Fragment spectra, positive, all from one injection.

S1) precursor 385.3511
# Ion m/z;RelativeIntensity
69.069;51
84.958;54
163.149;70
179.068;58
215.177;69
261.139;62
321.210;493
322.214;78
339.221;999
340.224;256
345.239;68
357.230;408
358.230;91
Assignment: Ion formula probably C27H45O+. A better scan would help confirm this. Much of the strong signal is not assigned to this ion. Observed at 428 s.

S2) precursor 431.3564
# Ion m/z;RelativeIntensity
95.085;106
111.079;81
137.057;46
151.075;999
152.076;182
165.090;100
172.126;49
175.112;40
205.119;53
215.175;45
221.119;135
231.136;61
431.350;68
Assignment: Ion formula probably C28H47O3+. Observed at 450 s.
Annotated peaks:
  431.350 = C28H47O3+ (precursor)
  231.136 = C15H19O2+
  205.119 = C13H17O2+
  175.112 = C12H15O+
  165.090 = C10H13O2+
  151.075 = C9H11O2+
  111.079 = C7H11O+
  95.085 = C7H11+
Chance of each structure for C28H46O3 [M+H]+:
  Cc1c(O)cc2c(c1C)OC(C)(C(=O)CCC(C)CCCC(C)CCCC(C)C)CC2 (in silico) 0.08
  Cc1c(O)cc2c(c1C)OC(C)(CCCC(C)CCCC(C)CCCC(C)C)CC2=O 0.05
  Cc1cc(O)c(C=O)c2c1OC(C)(CCCC(C)CCCC(C)CCCC(C)C)CC2 0.04
  Cc1c(O)cc2c(c1C)OC(C)(CCCC(C)CCCC(C)CCCC(C)C=O)CC2 (in silico) 0.03
  other 0.80

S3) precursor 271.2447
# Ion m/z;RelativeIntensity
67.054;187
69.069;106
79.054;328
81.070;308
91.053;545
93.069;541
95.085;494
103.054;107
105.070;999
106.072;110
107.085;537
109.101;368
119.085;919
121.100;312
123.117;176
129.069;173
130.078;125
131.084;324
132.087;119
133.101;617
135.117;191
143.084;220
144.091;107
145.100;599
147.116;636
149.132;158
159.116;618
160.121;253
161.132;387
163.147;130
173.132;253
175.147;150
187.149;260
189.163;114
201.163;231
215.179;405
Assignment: Ion formula probably C20H31+. Another ion of the same compound would help confirm this. Observed at 399 s.
Annotated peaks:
  215.179 = C16H23+ loss of C4H8
  201.163 = C15H21+ loss of C5H10
  189.163 = C14H21+ loss of C6H10
  187.149 = C14H19+ loss of C6H12
  175.147 = C13H19+ loss of C7H12
  173.132 = C13H17+ loss of C7H14
  163.147 = C12H19+
  161.132 = C12H17+
  159.116 = C12H15+
  149.132 = C11H17+
  147.116 = C11H15+
  145.100 = C11H13+
  143.084 = C11H11+
  135.117 = C10H15+
  133.101 = C10H13+
  131.084 = C10H11+
  129.069 = C10H9+
  123.117 = C9H15+
  121.100 = C9H13+
  119.085 = C9H11+
  109.101 = C8H13+
  107.085 = C8H11+
  105.070 = C8H9+
  103.054 = C8H7+
  95.085 = C7H11+
  93.069 = C7H9+
  91.053 = C7H7+
  81.070 = C6H9+
  79.054 = C6H7+
  69.069 = C5H9+
  67.054 = C5H7+

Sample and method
Organism or sample type: Homo sapiens
MS platform: maXis
Preparation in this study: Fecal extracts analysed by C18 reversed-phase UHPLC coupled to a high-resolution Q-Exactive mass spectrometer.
Clinical group: healthy
Material: feces
Data set: IBD Severity Part 2 Human Samples
